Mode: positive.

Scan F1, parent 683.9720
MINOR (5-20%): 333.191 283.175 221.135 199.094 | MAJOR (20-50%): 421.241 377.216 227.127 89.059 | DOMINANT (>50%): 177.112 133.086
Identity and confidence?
Small ions: 89.059 C4H9O2+. Often a marker: 89.059 (polyethylene glycol unit); isomers are possible. No formula scored well. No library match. Retention 8.1 min.

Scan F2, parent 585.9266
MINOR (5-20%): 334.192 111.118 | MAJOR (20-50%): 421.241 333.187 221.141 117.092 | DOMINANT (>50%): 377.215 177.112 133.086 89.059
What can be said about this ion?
Small ions: 117.092 C6H13O2+, 111.118 C8H15+, 89.059 C4H9O2+. Often a marker: 89.059 (polyethylene glycol unit); isomers are possible. No formula scored well. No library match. Retention 8.1 min.

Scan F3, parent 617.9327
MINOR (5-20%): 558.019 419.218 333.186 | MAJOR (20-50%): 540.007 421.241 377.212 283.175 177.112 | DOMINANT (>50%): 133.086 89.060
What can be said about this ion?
Small ions: 89.060 C4H9O2+. Often a marker: 89.060 (polyethylene glycol unit); isomers are possible. No formula scored well. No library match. Retention 8.1 min.

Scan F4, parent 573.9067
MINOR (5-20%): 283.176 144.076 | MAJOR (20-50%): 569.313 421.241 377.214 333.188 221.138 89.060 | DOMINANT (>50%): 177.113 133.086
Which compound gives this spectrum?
Small ions: 144.076 C5H10N3O2+, 89.060 C4H9O2+. Often a marker: 89.060 (polyethylene glycol unit); isomers are possible. No formula scored well. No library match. Retention 8.2 min.

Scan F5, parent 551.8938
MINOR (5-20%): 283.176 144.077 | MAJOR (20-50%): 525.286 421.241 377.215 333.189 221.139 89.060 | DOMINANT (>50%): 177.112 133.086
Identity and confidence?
Small ions: 89.060 C4H9O2+. Often a marker: 89.060 (polyethylene glycol unit); isomers are possible. No formula scored well. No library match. Retention 8.2 min.

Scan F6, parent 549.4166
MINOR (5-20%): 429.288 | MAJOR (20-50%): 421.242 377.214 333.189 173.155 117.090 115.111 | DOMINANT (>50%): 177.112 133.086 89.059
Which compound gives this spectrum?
Ion formula probably C33H57O6+. A better scan would help confirm this. Retention 8.2 min.
Assigned peaks: 173.155 C10H21O2+; 115.111 C7H15O+

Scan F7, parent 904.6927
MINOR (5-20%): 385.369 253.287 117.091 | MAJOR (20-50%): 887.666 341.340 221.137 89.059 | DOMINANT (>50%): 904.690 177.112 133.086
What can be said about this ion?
[M+NH4]+ of C46H94O15; a weak lead is CCCCCCCCCCCCCCCCCCOCCOCCOCCOCCOCCOCCOCCOCCOCCOCCOCCOCCOCCOCCO or something close to it. Retention 8.3 min.
Ranked candidates for C46H94O15 [M+NH4]+: CCCCCCCCCCCCCCCCCCOCCOCCOCCOCCOCCOCCOCCOCCOCCOCCOCCOCCOCCOCCO (0.35); other (0.65)
Assigned peaks: 904.690 C46H98NO15+ (precursor); 887.666 C46H95O15+ (NH3 lost); 385.369 C24H49O3+; 341.340 C22H45O2+; 221.137 C10H21O5+; 177.112 C8H17O4+; 117.091 C6H13O2+; 89.059 C4H9O2+

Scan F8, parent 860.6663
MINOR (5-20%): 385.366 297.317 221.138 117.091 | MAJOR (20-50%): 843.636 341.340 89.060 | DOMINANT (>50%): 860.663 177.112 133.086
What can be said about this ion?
Ion C44H94NO14+, likely [M+NH4]+ of C44H90O14; structure open. Retention 8.3 min.
Ranked candidates for C44H90O14 [M+NH4]+: CCCCCCCCCCCCCCCCCCOCCOCCOCCOCCOCCOCCOCCOCCOCCOCCOCCOCCOCCO (0.33); other (0.67)
Assigned peaks: 860.663 C44H94NO14+ (precursor); 843.636 C44H91O14+ (NH3 lost); 385.366 C24H49O3+; 341.340 C22H45O2+; 297.317 C20H41O+; 221.138 C10H21O5+; 177.112 C8H17O4+; 117.091 C6H13O2+; 89.060 C4H9O2+

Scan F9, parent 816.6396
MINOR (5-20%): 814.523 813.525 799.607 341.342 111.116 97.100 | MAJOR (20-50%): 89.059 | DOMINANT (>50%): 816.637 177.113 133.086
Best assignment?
[M+NH4]+ of C42H86O13; a weak lead is CCCCCCCCCCCCCCCCCCOCCOCCOCCOCCOCCOCCOCCOCCOCCOCCOCCOCCO or something close to it. Retention 8.3 min.
Ranked candidates for C42H86O13 [M+NH4]+: CCCCCCCCCCCCCCCCCCOCCOCCOCCOCCOCCOCCOCCOCCOCCOCCOCCOCCO (0.40); CC(CCC(COCCOCCOCCOCCOCCOCCOCCOCCOCCOCCOCCOCCO)C(C)CC(C)(C)C)CC(C)(C)C (0.03); other (0.57)
Assigned peaks: 816.637 C42H90NO13+ (precursor); 341.342 C22H45O2+; 177.113 C8H17O4+; 111.116 C8H15+; 97.100 C7H13+; 89.059 C4H9O2+

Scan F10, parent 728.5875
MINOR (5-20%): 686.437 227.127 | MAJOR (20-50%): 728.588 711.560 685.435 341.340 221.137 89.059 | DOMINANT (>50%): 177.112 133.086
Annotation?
[M+NH4]+ of C38H78O11; a weak lead is CCCCCCCCCCCCCCCCCCOCCOCCOCCOCCOCCOCCOCCOCCOCCOCCO or something close to it. Retention 8.4 min.
Ranked candidates for C38H78O11 [M+NH4]+: CCCCCCCCCCCCCCCCCCOCCOCCOCCOCCOCCOCCOCCOCCOCCOCCO (0.38); other (0.62)
Assigned peaks: 728.588 C38H82NO11+ (precursor); 711.560 C38H79O11+ (NH3 lost); 341.340 C22H45O2+; 227.127 C12H19O4+

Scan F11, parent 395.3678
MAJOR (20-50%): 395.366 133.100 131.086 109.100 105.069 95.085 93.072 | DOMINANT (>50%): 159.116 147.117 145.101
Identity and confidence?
Ion formula probably C29H47+. Retention 8.4 min.

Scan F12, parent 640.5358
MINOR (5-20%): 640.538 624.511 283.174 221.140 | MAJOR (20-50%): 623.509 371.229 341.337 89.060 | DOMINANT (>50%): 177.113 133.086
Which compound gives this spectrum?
Ion C34H74NO9+, likely [M+NH4]+ of C34H70O9; structure open. Retention 8.4 min.
Ranked candidates for C34H70O9 [M+NH4]+: CCCCCCCCCCCCCCCCCCOCCOCCOCCOCCOCCOCCOCCOCCO (0.52); other (0.48)
Assigned peaks: 640.538 C34H74NO9+ (precursor); 623.509 C34H71O9+ (NH3 lost); 371.229 C16H35O9+; 283.174 C12H27O7+

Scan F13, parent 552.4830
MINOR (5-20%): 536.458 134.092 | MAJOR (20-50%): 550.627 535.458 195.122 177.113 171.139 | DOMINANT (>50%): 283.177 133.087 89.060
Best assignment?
[M+NH4]+ of C30H62O7; a weak lead is CCCCCCCCCCCCCCCCCCOCCOCCOCCOCCOCCOCCO or something close to it. Likely class: Organooxygen compounds. Retention 8.4 min.
Ranked candidates for C30H62O7 [M+NH4]+: CCCCCCCCCCCCCCCCCCOCCOCCOCCOCCOCCOCCO (0.38); other (0.62)
Assigned peaks: 535.458 C30H63O7+ (NH3 lost); 283.177 C12H27O7+; 195.122 C8H19O5+

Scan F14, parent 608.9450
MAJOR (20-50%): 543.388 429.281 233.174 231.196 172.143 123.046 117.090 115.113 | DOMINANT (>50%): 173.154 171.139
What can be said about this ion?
Small ions: 173.154 C10H21O2+, 171.139 C10H19O2+. No formula scored well. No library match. Retention 8.5 min.

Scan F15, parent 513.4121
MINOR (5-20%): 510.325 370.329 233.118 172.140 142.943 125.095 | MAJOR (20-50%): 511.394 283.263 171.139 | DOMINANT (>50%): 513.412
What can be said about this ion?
Ion formula probably C28H58NaO6+. Another ion of the same compound would help confirm this. Retention 8.5 min.

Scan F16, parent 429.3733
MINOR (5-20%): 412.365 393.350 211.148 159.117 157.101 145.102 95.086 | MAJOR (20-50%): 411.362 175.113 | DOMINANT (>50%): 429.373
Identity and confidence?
[M+H]+ of C29H48O2; a weak lead is CCC(CCC(C)C1CCC2C3C(=O)C=C4CC(O)CCC4(C)C3CCC12C)C(C)C or something close to it. Likely class: Steroids and steroid derivatives. Retention 8.5 min.
Ranked candidates for C29H48O2 [M+H]+: CCC(CCC(C)C1CCC2C3C(=O)C=C4CC(O)CCC4(C)C3CCC12C)C(C)C (0.24); 6alpha-hydroxystigmast-4-en-3-one, CCC(CCC(C)C1CCC2C3CC(O)C4=CC(=O)CCC4(C)C3CCC12C)C(C)C (0.10); CCC(CCC(C)C1CCC2C3C(C=O)=C4CC(O)CCC4(C)C3CCC12C)C(C)C (0.05); other (0.61)
Assigned peaks: 429.373 C29H49O2+ (precursor); 411.362 C29H47O+ (H2O lost); 393.350 C29H45+ (2 H2O lost); 211.148 C16H19+; 175.113 C12H15O+; 159.117 C12H15+; 157.101 C12H13+; 145.102 C11H13+; 95.086 C7H11+

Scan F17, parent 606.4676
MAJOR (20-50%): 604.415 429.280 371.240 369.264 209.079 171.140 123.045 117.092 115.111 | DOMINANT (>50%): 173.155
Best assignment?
Small ions: 173.155 C10H21O2+, 123.045 C7H7O2+, 117.092 C6H13O2+. No formula scored well. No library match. Retention 8.6 min.

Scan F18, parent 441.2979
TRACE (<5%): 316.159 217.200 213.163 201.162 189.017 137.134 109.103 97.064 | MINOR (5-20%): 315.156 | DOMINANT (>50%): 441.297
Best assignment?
Ion C26H42NaO4+, likely [M+Na]+ of C26H42O4; structure open. Retention 8.6 min.

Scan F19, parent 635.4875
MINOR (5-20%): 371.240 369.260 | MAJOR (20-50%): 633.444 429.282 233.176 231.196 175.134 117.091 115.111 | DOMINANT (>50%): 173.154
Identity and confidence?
Ion formula probably C38H67O7+. A better scan would help confirm this. Retention 8.6 min.
Assigned peaks: 233.176 C12H25O4+; 231.196 C13H27O3+; 175.134 C9H19O3+; 173.154 C10H21O2+; 117.091 C6H13O2+; 115.111 C7H15O+

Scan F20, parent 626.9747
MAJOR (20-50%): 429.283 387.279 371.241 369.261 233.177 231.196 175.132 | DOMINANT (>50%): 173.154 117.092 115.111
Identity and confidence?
Small ions: 173.154 C10H21O2+, 117.092 C6H13O2+. No formula scored well. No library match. Retention 8.7 min.

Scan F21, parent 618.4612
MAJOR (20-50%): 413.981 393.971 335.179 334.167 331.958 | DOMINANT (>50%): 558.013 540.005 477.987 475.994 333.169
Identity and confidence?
No formula scored well. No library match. Retention 8.7 min.

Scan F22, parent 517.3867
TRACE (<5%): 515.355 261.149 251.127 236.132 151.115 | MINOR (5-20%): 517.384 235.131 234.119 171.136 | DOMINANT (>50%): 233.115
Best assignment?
Ion C30H54NaO5+, likely [M+Na]+ of C30H54O5; structure open. Another ion of the same compound would help confirm this. Retention 8.7 min.
Assigned peaks: 517.384 C30H54NaO5+ (precursor); 261.149 C16H21O3+; 235.131 C12H20NaO3+; 233.115 C12H18NaO3+

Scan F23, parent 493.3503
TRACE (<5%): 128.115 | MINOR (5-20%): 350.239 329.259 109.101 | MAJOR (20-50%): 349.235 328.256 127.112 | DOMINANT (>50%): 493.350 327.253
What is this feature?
Ion formula probably C27H50NaO6+. Retention 8.7 min.
Assigned peaks: 493.350 C27H50NaO6+ (precursor); 349.235 C19H34NaO4+ (C8H16O2 lost); 327.253 C19H35O4+ (C8H15NaO2 lost); 127.112 C8H15O+; 109.101 C8H13+

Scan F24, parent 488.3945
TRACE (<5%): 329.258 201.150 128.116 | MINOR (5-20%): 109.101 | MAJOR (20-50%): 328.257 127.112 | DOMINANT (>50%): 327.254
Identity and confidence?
Ion formula probably C27H54NO6+. Retention 8.7 min.
Assigned peaks: 327.254 C19H35O4+ (C8H19NO2 lost); 127.112 C8H15O+; 109.101 C8H13+

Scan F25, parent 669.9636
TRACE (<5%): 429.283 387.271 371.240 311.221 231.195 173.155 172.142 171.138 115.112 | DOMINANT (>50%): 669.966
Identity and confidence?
Small ions: 173.155 C10H21O2+, 171.138 C10H19O2+. No formula scored well. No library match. Retention 8.8 min.

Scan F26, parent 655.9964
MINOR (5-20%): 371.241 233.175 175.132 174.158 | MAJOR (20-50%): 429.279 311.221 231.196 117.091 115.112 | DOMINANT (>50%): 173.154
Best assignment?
Small ions: 117.091 C6H13O2+, 115.112 C7H15O+. No formula scored well. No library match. Retention 8.8 min.

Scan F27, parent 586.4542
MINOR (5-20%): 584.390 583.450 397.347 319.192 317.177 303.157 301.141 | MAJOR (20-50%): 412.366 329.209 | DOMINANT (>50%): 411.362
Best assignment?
Ion formula probably C37H61O5+. The selected precursor is its M+1 isotope peak. Retention 8.9 min.

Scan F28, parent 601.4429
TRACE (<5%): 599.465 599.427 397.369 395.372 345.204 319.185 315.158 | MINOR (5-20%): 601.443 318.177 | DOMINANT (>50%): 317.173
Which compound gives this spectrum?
Ion formula probably C37H61O6+. A better scan would help confirm this. Retention 9.0 min.
Assigned peaks: 601.443 C37H61O6+ (precursor); 317.173 C19H25O4+

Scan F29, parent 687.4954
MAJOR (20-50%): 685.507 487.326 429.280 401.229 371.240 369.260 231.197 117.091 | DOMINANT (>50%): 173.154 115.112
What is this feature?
Small ions: 117.091 C6H13O2+, 115.112 C7H15O+. No formula scored well. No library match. Retention 9.0 min.

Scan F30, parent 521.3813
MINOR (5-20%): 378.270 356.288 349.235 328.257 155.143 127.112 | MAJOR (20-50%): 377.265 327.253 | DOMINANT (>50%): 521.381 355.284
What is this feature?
Ion formula probably C29H54NaO6+. Retention 9.1 min.
Assigned peaks: 521.381 C29H54NaO6+ (precursor); 377.265 C21H38NaO4+ (C8H16O2 lost); 349.235 C19H34NaO4+ (C10H20O2 lost); 327.253 C19H35O4+ (C10H19NaO2 lost); 155.143 C10H19O+; 127.112 C8H15O+

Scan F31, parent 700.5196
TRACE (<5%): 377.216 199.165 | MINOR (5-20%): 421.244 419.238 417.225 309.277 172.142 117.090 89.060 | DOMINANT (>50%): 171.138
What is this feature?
Small ions: 171.138 C10H19O2+, 89.060 C4H9O2+. No formula scored well. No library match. Retention 9.2 min.

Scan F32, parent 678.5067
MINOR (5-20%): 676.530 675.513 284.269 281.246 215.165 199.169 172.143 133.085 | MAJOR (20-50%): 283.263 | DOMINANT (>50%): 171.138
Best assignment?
Ion formula probably C36H73NO8P+. Retention 9.3 min.
Assigned peaks: 283.263 C18H35O2+; 281.246 C18H33O2+; 215.165 C12H23O3+; 199.169 C12H23O2+; 171.138 C10H19O2+

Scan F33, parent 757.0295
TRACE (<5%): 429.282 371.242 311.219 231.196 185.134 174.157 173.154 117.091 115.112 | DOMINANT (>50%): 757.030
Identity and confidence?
Small ions: 173.154 C10H21O2+, 117.091 C6H13O2+. No formula scored well. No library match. Retention 9.3 min.

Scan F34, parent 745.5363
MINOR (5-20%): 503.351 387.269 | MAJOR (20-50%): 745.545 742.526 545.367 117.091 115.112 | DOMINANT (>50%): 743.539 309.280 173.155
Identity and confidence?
Small ions: 173.155 C10H21O2+, 117.091 C6H13O2+, 115.112 C7H15O+. No formula scored well. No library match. Retention 9.4 min.

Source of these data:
Species: Homo sapiens
Instrument: maXis
Sample: clinical group: transplant recipients, chronic illness; time: lab visit; method: reverse phase C18, ESI positive, maXis Impact HD; side: Left; material: face skin swab; extract: methanol 100%; treatment: immunosuppressant therapy after organ transplant
Project: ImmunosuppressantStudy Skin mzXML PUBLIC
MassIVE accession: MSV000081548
